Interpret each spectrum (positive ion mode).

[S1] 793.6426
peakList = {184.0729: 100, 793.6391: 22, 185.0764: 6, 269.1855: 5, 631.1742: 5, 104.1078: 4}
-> C43H90N2O8P+; most likely C43H86NO8P as [M+NH4]+. No structure assigned. A better scan would help confirm this. RT = 3.4 min.
Peak formulas, by exact mass: 793.6391 C43H90N2O8P+ precursor | 269.1855 C14H25N2O3+ | 184.0729 C5H15NO4P+

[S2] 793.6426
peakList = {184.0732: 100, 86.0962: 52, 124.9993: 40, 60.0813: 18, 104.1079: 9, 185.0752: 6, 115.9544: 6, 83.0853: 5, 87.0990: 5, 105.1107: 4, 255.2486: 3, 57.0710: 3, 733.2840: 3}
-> Ion formula probably C43H90N2O8P+. A better scan would help confirm this. RT = 3.4 min.
Peak formulas, by exact mass: 184.0732 C5H15NO4P+ | 124.9993 C2H6O4P+ | 104.1079 C5H14NO+ | 86.0962 C5H12N+ | 83.0853 C6H11+ | 60.0813 C3H10N+

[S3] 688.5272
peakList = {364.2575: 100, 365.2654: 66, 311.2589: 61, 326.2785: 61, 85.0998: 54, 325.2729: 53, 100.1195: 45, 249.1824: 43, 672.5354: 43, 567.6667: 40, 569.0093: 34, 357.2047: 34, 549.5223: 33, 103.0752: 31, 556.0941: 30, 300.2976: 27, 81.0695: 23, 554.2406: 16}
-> Ion formula probably C38H75NO7P+. RT = 3.4 min

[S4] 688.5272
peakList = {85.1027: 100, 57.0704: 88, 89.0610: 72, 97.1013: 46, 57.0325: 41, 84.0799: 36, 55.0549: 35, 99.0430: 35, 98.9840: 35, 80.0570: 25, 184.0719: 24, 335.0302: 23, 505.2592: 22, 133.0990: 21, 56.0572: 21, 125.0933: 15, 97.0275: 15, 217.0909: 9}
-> Ion formula probably C38H75NO7P+. A better scan would help confirm this. RT = 3.4 min.
Peak formulas, by exact mass: 184.0719 C9H12O4+• | 99.0430 C5H7O2+ | 98.9840 H4O4P+ | 97.1013 C7H13+ | 97.0275 C5H5O2+ | 84.0799 C5H10N+ | 57.0704 C4H9+ | 57.0325 C3H5O+ | 55.0549 C4H7+

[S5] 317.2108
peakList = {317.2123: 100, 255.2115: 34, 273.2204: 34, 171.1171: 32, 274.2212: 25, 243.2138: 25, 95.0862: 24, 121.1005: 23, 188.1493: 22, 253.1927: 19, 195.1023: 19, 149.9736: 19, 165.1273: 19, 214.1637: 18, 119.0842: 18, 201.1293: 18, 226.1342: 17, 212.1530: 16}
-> Ion formula C20H29O3+; adduct and structure open. RT = 3.4 min

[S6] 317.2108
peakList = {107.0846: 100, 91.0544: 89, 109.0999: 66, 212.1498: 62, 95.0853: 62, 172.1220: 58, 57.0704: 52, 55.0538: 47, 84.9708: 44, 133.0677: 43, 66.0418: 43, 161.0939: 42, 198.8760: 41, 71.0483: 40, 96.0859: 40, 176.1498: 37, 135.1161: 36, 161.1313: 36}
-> Ion formula probably C20H29O3+. RT = 3.4 min

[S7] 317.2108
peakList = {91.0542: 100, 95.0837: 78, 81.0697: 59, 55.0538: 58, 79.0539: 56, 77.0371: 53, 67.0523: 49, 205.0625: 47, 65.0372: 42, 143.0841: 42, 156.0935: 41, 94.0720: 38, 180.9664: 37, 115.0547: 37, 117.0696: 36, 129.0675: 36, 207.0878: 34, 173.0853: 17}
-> Ion formula C20H29O3+; adduct and structure open. RT = 3.4 min

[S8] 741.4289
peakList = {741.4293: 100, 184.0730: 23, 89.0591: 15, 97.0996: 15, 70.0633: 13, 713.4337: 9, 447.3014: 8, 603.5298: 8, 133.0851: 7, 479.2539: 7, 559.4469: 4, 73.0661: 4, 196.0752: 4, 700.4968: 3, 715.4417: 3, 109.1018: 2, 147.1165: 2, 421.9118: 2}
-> Mass differences fit CO to 713.4337. Fragments with one fitting formula: 147.1165 C11H15+, 109.1018 C8H13+, 89.0591 C4H9O2+. RT = 3.4 min

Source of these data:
Organism or sample type: Tunicata
Instrument: 6545 Q-TOF LC/MS
Preparation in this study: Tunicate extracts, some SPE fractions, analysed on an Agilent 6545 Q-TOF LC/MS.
Material: tunicate
Method: Agilent 6545 Q-TOF LC/MS
Study: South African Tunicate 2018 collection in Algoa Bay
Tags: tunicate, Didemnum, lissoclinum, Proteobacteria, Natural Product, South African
